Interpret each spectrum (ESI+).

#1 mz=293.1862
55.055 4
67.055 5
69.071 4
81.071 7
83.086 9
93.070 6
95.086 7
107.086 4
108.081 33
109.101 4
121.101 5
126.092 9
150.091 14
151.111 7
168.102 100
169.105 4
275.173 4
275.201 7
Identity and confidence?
The ion is C16H25N2O3+. This scan alone may not settle the call. Retention 256 s.
Peak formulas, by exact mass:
55.055 C4H7+
67.055 C5H7+
69.071 C5H9+
81.071 C6H9+
83.086 C6H11+
93.070 C7H9+
95.086 C7H11+
107.086 C8H11+
108.081 C7H10N+
109.101 C8H13+
121.101 C9H13+
126.092 C7H12NO+
150.091 C9H12NO+
151.111 C10H15O+
168.102 C9H14NO2+

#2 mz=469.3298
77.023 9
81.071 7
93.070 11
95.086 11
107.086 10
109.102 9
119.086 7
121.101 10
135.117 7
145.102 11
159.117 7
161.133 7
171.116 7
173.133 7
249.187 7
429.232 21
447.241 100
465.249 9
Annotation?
Fragments with one fitting formula: 173.133 C13H17+, 161.133 C12H17+, 159.117 C12H15+, 145.102 C11H13+, 135.117 C10H15+, 121.101 C9H13+, 119.086 C9H11+, 109.102 C8H13+, 107.086 C8H11+, 95.086 C7H11+, 93.070 C7H9+, 77.023 C2H5O3+. Retention 317 s.

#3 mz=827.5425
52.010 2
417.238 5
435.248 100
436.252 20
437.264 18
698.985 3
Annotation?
Tentative composition C50H76NaO8+. This ion alone may not settle the call. Retention 348 s.

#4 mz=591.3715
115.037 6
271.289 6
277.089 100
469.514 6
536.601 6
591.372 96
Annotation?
Tentative formulas, best first: C28H56NaO11+ (score 0.12, explains 63%). Retention 362 s.

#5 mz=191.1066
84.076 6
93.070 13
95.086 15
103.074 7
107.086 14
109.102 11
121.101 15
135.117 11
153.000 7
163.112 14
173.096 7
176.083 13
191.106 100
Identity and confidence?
The ion is C12H15O2+. This scan alone may not settle the call. Retention 389 s.
Peak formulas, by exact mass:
93.070 C7H9+
95.086 C7H11+
107.086 C8H11+
109.102 C8H13+
121.101 C9H13+
135.117 C10H15+
163.112 C11H15O+
173.096 C12H13O+
176.083 C11H12O2+•
191.106 C12H15O2+ precursor

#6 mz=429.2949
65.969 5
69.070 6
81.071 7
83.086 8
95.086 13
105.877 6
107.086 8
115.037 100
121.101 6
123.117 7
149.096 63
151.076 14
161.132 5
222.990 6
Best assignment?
Fragments with one fitting formula: 161.132 C12H17+, 151.076 C9H11O2+, 149.096 C10H13O+, 123.117 C9H15+, 107.086 C8H11+, 95.086 C7H11+, 83.086 C6H11+, 69.070 C5H9+. Retention 407 s.

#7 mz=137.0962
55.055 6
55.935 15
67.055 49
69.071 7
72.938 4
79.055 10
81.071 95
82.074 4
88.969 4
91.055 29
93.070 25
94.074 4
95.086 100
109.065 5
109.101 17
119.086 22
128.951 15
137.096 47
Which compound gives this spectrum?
C9H13O+; most likely C9H12O as [M+H]+. No structure assigned. Retention 427 s.
Peak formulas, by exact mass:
55.055 C4H7+
67.055 C5H7+
69.071 C5H9+
79.055 C6H7+
81.071 C6H9+
91.055 C7H7+
93.070 C7H9+
95.086 C7H11+
109.065 C7H9O+
109.101 C8H13+
119.086 C9H11+
137.096 C9H13O+ precursor

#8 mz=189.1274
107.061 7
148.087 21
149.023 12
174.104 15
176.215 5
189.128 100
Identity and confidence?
Tentative composition C13H17O+. This spectrum alone may not be enough to confirm it. Retention 506 s.

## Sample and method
Organism or sample type: Rattus norvegicus
Instrument: Q Exactive
Study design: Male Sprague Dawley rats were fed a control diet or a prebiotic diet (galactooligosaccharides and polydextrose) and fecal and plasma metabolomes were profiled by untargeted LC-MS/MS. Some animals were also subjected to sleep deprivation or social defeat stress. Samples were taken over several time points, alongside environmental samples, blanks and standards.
Sample: time: time point 2; treatment: control diet; material: feces; latitude and longitude as deposited: 42.06 N, 87.67 W; extract: methanol-water methanol-water (1:1); method: C18 reverse phase, positive mode, Q Exactive; strain: Sprague Dawley
Project: ONR Primary - Stool and Plasma
